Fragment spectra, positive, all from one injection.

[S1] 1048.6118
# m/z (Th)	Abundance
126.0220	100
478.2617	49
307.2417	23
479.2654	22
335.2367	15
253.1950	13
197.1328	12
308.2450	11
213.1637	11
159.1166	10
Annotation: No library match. No formula scored well. Fragments with one fitting formula: 159.1166 C12H15+. tR 3.4 min.

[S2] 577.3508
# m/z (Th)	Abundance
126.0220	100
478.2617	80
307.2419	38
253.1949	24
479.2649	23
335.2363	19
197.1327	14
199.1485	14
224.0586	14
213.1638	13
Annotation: Assigned ions: 478.2617 C26H40NO5S+, 253.1949 C19H25+, 126.0220 C2H8NO3S+. C28H53N2O8S+; most likely C28H49NO8S as [M+NH4]+. No structure assigned. Confidence 0.87. tR 3.4 min.

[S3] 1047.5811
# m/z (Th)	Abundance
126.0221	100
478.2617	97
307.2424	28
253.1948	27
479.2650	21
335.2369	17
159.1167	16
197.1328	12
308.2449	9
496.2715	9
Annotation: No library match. No formula scored well. Fragments with one fitting formula: 159.1167 C12H15+. tR 3.4 min.

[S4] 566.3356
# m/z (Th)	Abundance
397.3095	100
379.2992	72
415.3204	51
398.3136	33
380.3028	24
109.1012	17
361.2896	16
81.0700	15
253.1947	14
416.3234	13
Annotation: Peaks explained: 253.1947 C19H25+, 109.1012 C8H13+, 81.0700 C6H9+. Best ion formula, uncertain: C27H52NO9S+. tR 3.4 min.

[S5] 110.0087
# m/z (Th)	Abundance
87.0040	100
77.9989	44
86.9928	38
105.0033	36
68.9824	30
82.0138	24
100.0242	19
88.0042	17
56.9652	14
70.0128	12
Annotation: Probably not a sample metabolite as such: magnesium adduct ion, MgC3H4NO2+. Confidence 0.94. tR 3.5 min.

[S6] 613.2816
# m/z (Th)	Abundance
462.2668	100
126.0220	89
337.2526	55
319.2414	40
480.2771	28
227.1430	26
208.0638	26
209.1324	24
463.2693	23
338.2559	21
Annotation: Main product ions: 227.1430 C16H19O+, 208.0638 C7H14NO4S+, 126.0220 C2H8NO3S+. The ion is C26H49N2O10S2+. Confidence 0.99. tR 3.5 min.

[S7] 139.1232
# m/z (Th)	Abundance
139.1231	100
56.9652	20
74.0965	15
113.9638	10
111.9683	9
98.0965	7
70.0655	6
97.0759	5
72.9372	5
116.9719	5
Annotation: Best ion formula, uncertain: C8H15N2+. This spectrum alone may not be enough to confirm it. tR 3.5 min.

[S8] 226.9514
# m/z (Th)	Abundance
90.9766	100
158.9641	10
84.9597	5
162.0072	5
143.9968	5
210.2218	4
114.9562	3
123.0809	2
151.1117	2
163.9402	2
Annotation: Reads as inorganic or metal-containing ion. Confidence 0.80. tR 3.5 min.

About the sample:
Source: Mus sp.
MS platform: Q Exactive
Material: small intestine lumen contents
Study: Mice GI lumen contents
Repository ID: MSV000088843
